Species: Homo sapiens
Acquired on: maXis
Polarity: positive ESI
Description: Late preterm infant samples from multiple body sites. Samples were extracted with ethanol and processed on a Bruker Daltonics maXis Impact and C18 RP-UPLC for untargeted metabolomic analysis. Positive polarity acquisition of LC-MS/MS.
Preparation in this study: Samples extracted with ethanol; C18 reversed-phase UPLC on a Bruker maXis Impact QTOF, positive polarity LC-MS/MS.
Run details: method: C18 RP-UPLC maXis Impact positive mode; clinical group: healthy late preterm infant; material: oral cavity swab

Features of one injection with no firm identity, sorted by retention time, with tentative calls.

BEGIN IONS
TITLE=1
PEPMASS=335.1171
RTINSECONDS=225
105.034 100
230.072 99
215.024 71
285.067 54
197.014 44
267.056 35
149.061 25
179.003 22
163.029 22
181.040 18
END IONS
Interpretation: Precursor loses C5H8 to 267.056. Formula candidates: C15H19N4O3S+, score 0.47. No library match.

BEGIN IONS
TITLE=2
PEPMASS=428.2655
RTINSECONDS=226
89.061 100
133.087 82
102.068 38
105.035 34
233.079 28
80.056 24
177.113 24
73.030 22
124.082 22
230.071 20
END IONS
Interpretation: Small ions: 89.061 C4H9O2+, 73.030 C3H5O2+. Possible markers: 89.061 (polyethylene glycol unit). No formula scored well. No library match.

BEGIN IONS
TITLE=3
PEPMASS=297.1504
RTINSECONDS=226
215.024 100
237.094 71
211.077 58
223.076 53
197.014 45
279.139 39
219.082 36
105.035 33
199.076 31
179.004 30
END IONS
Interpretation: Likely formula C19H20O3 ([M+H]+, ion C19H21O3+). (p = 0.92).
Annotated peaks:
  279.139 C19H19O2+
  237.094 C16H13O2+
  223.076 C15H11O2+
  219.082 C16H11O+
  211.077 C14H11O2+
  199.076 C13H11O2+
  105.035 C7H5O+
Structure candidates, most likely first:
  acerogenin E, O=C1CCCCc2ccc(O)c(c2)-c2cc(ccc2O)CC1 as [M+H]+, p=0.09
  Oc1ccc2cc1-c1cc(ccc1O)CCC(O)CC(O)CC2 as [M+H-H2O]+, p=0.04
  other, p=0.87

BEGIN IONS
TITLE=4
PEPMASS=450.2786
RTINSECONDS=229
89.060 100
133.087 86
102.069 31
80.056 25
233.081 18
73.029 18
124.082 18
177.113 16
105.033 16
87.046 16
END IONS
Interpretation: Small ions: 89.060 C4H9O2+, 87.046 C4H7O2+, 73.029 C3H5O2+. Possible markers: 89.060 (polyethylene glycol unit). No formula scored well. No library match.

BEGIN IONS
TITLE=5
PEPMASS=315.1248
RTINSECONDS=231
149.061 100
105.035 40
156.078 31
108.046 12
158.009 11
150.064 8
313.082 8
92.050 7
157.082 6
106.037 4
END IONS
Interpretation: [M+H]+ of C18H18O5, probably Diethylene glycol dibenzoate, O=C(OCCOCCOC(=O)c1ccccc1)c1ccccc1. (p = 0.89).
Annotated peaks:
  149.061 C9H9O2+
  105.035 C7H5O+ benzoyl
Structure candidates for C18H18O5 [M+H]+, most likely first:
  Diethylene glycol dibenzoate, O=C(OCCOCCOC(=O)c1ccccc1)c1ccccc1, p=0.89
  other, p=0.11

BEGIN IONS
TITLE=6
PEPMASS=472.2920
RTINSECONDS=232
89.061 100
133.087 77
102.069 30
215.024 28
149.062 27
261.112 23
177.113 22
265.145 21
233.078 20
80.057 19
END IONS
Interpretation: Best ion formula, uncertain: C24H42NO8+. A better scan would help confirm this. (p = 0.75).
Annotated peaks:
  265.145 C15H21O4+
  177.113 C8H17O4+
  149.062 C9H9O2+
  133.087 C6H13O3+
  89.061 C4H9O2+

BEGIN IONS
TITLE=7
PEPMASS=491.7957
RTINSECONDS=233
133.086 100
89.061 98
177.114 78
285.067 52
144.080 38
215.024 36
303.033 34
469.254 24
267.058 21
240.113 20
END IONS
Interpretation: Small ions: 89.061 C4H9O2+. Possible markers: 89.061 (polyethylene glycol unit). No formula scored well. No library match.

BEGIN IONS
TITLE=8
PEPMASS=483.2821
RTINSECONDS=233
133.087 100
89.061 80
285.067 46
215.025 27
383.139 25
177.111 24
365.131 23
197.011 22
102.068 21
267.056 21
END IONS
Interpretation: Best ion formula, uncertain: C22H43O11+. (p = 0.59).
Annotated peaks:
  197.011 C8H5O6+
  133.087 C6H13O3+
  89.061 C4H9O2+
